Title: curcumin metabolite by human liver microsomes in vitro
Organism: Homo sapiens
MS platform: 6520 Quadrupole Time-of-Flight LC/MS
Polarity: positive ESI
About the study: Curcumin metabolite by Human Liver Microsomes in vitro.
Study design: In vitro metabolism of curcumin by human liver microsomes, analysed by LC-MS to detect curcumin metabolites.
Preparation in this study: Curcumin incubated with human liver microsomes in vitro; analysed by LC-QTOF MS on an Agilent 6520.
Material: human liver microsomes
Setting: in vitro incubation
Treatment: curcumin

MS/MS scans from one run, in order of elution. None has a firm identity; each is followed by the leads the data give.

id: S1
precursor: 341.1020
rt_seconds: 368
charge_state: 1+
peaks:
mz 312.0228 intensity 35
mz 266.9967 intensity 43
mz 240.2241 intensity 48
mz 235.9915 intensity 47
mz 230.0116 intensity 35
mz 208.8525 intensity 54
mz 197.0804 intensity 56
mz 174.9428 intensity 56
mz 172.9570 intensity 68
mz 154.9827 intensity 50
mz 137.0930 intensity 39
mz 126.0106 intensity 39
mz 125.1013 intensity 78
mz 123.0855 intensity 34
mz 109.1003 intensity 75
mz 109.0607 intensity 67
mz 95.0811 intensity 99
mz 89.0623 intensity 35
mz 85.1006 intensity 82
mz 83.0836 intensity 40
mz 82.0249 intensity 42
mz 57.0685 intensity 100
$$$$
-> Small ions: 109.1003 C8H13+, 85.1006 C6H13+.

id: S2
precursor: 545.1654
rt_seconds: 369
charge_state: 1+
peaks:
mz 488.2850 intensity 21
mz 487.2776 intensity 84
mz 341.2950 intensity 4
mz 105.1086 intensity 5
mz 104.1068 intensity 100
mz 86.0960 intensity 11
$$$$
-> Small ions: 104.1068 C5H14NO+, 86.0960 C5H12N+.

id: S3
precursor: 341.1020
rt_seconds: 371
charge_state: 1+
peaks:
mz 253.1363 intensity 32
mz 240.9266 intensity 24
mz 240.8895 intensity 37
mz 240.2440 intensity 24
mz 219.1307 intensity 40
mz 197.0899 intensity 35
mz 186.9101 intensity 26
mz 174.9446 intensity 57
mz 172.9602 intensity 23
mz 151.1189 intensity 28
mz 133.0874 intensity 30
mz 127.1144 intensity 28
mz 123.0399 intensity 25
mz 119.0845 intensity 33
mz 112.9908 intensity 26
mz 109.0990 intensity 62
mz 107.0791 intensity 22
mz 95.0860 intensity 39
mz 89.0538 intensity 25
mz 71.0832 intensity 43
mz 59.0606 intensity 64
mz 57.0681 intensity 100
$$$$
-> Small ions: 119.0845 C9H11+, 95.0860 C7H11+, 59.0606 C2H7N2+.

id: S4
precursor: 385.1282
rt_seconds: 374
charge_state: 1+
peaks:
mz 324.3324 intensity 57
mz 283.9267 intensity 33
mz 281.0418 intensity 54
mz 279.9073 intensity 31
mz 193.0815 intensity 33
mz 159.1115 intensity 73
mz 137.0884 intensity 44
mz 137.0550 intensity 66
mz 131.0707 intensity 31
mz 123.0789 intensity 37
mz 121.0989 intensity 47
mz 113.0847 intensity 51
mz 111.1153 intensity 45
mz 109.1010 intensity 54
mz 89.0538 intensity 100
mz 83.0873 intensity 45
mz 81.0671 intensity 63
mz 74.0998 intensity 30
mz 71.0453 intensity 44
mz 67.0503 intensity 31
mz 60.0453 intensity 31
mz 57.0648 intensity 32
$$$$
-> Small ions: 131.0707 C6H11O3+, 109.1010 C8H13+.

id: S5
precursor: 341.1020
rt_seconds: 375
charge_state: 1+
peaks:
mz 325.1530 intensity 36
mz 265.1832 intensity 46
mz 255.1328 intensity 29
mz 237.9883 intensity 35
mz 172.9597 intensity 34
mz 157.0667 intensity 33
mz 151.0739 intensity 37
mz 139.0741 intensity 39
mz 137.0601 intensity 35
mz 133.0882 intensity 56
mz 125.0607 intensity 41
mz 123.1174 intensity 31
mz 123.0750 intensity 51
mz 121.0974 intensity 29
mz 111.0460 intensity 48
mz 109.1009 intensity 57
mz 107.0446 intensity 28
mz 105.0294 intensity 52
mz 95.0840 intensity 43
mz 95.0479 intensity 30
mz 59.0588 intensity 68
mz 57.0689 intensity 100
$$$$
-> Ion formula probably C19H17O6+. Much of the strong signal is not assigned to this ion.

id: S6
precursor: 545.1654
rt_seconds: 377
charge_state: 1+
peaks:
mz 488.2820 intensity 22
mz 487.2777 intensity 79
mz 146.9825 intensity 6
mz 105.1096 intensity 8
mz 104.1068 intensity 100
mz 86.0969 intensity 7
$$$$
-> Small ions: 104.1068 C5H14NO+, 86.0969 C5H12N+.

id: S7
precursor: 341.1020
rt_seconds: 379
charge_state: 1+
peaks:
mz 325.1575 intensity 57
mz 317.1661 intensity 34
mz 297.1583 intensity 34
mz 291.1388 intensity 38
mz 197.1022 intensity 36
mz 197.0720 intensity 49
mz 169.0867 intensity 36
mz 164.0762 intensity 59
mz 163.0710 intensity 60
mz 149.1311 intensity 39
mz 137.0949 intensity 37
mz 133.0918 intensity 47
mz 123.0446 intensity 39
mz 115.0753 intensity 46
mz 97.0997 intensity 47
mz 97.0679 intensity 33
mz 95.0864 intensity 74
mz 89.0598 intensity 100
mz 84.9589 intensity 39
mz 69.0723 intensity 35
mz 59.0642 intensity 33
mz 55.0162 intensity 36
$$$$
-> Small ions: 123.0446 C7H7O2+, 115.0753 C6H11O2+, 89.0598 C4H9O2+.

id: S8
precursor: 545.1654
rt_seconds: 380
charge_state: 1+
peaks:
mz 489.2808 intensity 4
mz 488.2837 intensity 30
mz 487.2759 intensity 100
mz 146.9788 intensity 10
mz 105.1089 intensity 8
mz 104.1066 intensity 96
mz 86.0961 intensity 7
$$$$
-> Small ions: 104.1066 C5H14NO+, 86.0961 C5H12N+.
